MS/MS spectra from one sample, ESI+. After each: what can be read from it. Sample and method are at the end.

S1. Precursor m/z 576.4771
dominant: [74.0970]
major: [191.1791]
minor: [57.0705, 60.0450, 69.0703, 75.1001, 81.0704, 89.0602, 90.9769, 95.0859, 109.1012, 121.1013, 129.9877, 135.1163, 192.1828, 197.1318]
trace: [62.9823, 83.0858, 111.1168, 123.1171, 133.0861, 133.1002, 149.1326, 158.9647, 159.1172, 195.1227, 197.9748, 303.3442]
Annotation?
Small ions: 109.1012 C8H13+, 95.0859 C7H11+, 89.0602 C4H9O2+, 81.0704 C6H9+, 69.0703 C5H9+. Retention 12.1 min.

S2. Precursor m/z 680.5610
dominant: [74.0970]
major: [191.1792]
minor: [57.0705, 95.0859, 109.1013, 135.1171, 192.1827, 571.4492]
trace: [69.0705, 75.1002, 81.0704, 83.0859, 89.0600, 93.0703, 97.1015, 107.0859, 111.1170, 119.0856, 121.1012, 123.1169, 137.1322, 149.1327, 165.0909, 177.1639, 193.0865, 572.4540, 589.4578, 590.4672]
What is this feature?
Small ions: 109.1013 C8H13+, 95.0859 C7H11+. Retention 12.6 min.

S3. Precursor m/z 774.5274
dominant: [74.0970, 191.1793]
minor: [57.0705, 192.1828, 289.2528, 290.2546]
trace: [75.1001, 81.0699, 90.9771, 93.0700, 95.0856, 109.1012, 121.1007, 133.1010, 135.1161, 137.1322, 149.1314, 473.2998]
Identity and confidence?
Ion formula probably C41H77NO10P+. Confidence 0.58. Retention 12.3 min.
Annotated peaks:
- 57.0705: C4H9+
- 95.0856: C7H11+
- 191.1793: C14H23+
- 289.2528: C20H33O+

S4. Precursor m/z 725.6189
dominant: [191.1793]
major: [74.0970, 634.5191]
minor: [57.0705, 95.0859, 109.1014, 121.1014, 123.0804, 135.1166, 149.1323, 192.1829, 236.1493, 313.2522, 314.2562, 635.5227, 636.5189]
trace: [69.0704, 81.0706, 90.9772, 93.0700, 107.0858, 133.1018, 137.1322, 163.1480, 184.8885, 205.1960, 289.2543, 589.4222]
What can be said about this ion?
Ion formula probably C46H81N2O4+. This ion alone may not settle the call. Confidence 0.69. Retention 12.6 min.
Annotated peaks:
- 57.0705: C4H9+
- 69.0704: C5H9+
- 74.0970: C4H12N+
- 95.0859: C7H11+
- 109.1014: C8H13+
- 123.0804: C8H11O+
- 149.1323: C11H17+
- 191.1793: C14H23+
- 205.1960: C15H25+
- 313.2522: C22H33O+

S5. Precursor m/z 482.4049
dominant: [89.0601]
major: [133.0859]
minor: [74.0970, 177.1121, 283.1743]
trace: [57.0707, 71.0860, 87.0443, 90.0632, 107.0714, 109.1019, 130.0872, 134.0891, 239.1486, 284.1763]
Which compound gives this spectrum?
C25H56NO7+; most likely C25H52O7 as [M+NH4]+. No structure assigned. Class: Organooxygen compounds. Confidence 0.90. Retention 12.4 min.
Chance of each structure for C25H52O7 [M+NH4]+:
- CCCCCCCCCCCCCOCCOCCOCCOCCOCCOCCO (28%)
- CCCCCCCCCCCC(C)OCCOCCOCCOCCOCCOCCO (in silico) (6%)
- other (66%)

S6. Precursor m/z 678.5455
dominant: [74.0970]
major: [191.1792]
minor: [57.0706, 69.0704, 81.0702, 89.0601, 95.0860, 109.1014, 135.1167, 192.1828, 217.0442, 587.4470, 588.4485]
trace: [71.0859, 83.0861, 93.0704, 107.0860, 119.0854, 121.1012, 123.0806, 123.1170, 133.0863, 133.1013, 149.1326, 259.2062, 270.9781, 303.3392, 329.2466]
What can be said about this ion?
Small ions: 109.1014 C8H13+, 95.0860 C7H11+, 89.0601 C4H9O2+, 81.0702 C6H9+. Retention 12.3 min.

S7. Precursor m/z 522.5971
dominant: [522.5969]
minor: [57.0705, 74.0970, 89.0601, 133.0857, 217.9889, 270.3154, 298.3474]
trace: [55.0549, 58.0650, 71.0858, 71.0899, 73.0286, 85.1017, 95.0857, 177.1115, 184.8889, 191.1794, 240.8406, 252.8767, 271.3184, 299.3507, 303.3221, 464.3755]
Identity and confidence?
The ion is C36H76N+. Class: Organonitrogen compounds. Confidence 0.98. Retention 12.5 min.
Annotated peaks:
- 55.0549: C4H7+
- 57.0705: C4H9+
- 58.0650: C3H8N+
- 71.0858: C5H11+
- 74.0970: C4H12N+
- 85.1017: C6H13+
- 270.3154: C18H40N+
- 298.3474: C20H44N+
- 522.5969: precursor
Chance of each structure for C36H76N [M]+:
- hexadecyl-dimethyl-octadecylazanium, CCCCCCCCCCCCCCCCCC[N+](C)(C)CCCCCCCCCCCCCCCC (7%)
- diethyl(dihexadecyl)azanium, CCCCCCCCCCCCCCCC[N+](CC)(CC)CCCCCCCCCCCCCCCC (4%)
- other (89%)

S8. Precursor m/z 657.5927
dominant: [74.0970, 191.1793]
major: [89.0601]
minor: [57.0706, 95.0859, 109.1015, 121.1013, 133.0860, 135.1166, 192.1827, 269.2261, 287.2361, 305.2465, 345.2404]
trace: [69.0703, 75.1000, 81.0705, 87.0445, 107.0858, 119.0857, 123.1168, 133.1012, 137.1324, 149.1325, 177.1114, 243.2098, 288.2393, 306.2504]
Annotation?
Small ions: 109.1015 C8H13+, 95.0859 C7H11+, 89.0601 C4H9O2+, 74.0970 C4H12N+. Retention 12.1 min.

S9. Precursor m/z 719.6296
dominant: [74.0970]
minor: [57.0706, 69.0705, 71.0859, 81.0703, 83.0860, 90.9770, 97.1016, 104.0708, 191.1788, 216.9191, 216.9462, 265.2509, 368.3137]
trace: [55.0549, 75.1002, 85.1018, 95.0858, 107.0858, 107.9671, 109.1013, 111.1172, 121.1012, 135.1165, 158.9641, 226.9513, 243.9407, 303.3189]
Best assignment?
Small ions: 104.0708 C4H10NO2+, 97.1016 C7H13+, 83.0860 C6H11+, 81.0703 C6H9+, 74.0970 C4H12N+, 71.0859 C5H11+. Candidate ion formulas, none certain: C44H83N2O5+ (score 0.39, explains 50%). Retention 12.2 min.

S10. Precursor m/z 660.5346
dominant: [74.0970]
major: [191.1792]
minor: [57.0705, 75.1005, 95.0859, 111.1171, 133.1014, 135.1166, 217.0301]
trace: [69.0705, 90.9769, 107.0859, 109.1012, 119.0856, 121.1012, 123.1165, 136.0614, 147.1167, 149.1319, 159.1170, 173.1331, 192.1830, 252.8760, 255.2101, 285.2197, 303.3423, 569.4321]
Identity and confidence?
Small ions: 111.1171 C8H15+, 95.0859 C7H11+. Retention 12.1 min.

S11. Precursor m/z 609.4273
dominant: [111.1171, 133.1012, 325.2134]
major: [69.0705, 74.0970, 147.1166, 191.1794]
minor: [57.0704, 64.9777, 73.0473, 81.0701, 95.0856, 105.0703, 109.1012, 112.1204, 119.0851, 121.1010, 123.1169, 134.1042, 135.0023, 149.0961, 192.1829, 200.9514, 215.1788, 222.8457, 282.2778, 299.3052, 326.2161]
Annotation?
Small ions: 149.0961 C10H13O+, 147.1166 C11H15+, 123.1169 C9H15+, 111.1171 C8H15+, 109.1012 C8H13+, 105.0703 C8H9+, 95.0856 C7H11+, 81.0701 C6H9+, 57.0704 C4H9+. Retention 12.4 min.

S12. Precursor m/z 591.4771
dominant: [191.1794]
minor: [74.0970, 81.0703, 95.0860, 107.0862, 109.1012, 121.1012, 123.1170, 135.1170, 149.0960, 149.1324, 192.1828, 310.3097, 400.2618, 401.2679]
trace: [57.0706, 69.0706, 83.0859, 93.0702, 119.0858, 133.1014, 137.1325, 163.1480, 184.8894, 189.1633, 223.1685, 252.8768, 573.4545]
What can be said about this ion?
C40H63O3+; most likely C40H62O3 as [M+H]+. No structure assigned. Confidence 0.74. Retention 12.2 min.
Annotated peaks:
- 81.0703: C6H9+
- 95.0860: C7H11+
- 107.0862: C8H11+
- 109.1012: C8H13+
- 119.0858: C9H11+
- 123.1170: C9H15+
- 137.1325: C10H17+
- 149.0960: C10H13O+
- 149.1324: C11H17+
- 191.1794: C14H23+
- 223.1685: C14H23O2+
Chance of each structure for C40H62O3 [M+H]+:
- C=C1CCC2C(C)(C)CCCC2(C)C1CC=C(C=O)CC1OC(CC2C(=C)CCC3C(C)(C)CCCC23C)C2COCC12 (in silico) (8%)
- C=C1CCC2C(C)(C)CCCC2(C)C1CCC1=CCC(C(=O)CCC2C(=C)CCC3C(C)(C(=O)OC)CCCC23C)CC1 (5%)
- other (87%)

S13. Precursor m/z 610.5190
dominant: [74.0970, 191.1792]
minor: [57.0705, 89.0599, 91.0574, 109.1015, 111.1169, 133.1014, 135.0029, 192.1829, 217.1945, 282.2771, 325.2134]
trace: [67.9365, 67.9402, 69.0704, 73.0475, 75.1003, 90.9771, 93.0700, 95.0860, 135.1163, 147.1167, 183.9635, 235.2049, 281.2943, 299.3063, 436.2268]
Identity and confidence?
Candidate ion formulas, none certain: C40H68NO3+ (score 0.79, explains 52%). Assuming C40H68NO3+: main product ions: 217.1945 C16H25+, 191.1792 C14H23+, 111.1169 C8H15+, 109.1015 C8H13+, 95.0860 C7H11+, 74.0970 C4H12N+, 57.0705 C4H9+. Retention 12.5 min.

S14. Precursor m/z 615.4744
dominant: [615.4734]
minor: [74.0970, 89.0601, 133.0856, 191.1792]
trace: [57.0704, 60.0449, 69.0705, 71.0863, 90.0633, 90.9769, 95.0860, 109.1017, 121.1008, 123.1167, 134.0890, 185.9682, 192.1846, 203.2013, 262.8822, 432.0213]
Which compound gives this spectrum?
Small ions: 123.1167 C9H15+, 109.1017 C8H13+, 95.0860 C7H11+, 89.0601 C4H9O2+, 74.0970 C4H12N+, 60.0449 C2H6NO+, 57.0704 C4H9+. Retention 12.5 min.

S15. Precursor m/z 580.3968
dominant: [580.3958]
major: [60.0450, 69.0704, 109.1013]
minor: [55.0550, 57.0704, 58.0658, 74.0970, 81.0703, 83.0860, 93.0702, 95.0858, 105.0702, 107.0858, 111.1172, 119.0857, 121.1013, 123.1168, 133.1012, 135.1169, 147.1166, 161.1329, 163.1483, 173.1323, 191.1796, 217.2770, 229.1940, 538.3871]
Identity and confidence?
Precursor loses C2H2O to 538.3871. Small ions: 173.1323 C13H17+, 163.1483 C12H19+, 161.1329 C12H17+, 147.1166 C11H15+, 123.1168 C9H15+, 119.0857 C9H11+, 111.1172 C8H15+, 109.1013 C8H13+, 107.0858 C8H11+, 105.0702 C8H9+, 95.0858 C7H11+, 93.0702 C7H9+, 83.0860 C6H11+, 81.0703 C6H9+, 57.0704 C4H9+. Retention 12.3 min.

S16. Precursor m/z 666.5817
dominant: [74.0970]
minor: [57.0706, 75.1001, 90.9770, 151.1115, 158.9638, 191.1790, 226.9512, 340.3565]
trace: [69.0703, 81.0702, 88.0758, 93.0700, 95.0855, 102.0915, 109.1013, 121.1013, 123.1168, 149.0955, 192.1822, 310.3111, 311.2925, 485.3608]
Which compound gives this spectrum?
Small ions: 151.1115 C10H15O+, 74.0970 C4H12N+. Retention 12.3 min.

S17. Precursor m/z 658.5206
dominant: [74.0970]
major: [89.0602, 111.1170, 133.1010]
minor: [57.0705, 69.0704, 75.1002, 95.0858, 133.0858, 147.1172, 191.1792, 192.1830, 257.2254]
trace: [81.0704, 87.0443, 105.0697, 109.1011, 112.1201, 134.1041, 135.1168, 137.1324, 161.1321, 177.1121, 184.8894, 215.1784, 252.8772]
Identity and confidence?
Small ions: 147.1172 C11H15+, 111.1170 C8H15+, 95.0858 C7H11+, 89.0602 C4H9O2+, 74.0970 C4H12N+, 69.0704 C5H9+. Retention 12.6 min.

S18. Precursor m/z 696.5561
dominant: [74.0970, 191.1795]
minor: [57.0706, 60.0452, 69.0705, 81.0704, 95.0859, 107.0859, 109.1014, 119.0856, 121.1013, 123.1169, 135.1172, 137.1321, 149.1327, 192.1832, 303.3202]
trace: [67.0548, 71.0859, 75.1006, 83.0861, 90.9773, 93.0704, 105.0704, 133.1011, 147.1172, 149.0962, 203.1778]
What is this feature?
Small ions: 149.1327 C11H17+, 123.1169 C9H15+, 119.0856 C9H11+, 109.1014 C8H13+, 107.0859 C8H11+, 95.0859 C7H11+, 81.0704 C6H9+. Retention 12.2 min.

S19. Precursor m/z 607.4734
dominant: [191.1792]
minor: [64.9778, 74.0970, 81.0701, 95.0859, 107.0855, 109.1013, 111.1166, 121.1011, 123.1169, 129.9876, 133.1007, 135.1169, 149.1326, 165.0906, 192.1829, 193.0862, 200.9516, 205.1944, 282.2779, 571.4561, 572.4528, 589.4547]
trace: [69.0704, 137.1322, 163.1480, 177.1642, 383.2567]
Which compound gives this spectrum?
Small ions: 149.1326 C11H17+, 123.1169 C9H15+, 111.1166 C8H15+, 109.1013 C8H13+, 107.0855 C8H11+, 95.0859 C7H11+, 81.0701 C6H9+. Retention 12.3 min.

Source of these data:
Source given for the study: environmental samples
Mass spectrometer: Q Exactive HF
Preparation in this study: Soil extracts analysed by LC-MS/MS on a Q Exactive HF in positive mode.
Sample metadata: method: positive mode LC-MS/MS, Q Exactive HF; setting: forest; material: forest soil
Study: Tuebingen Forest Soil Meta-Metabolome
Keywords: Soil, Meta-Metabolome
MassIVE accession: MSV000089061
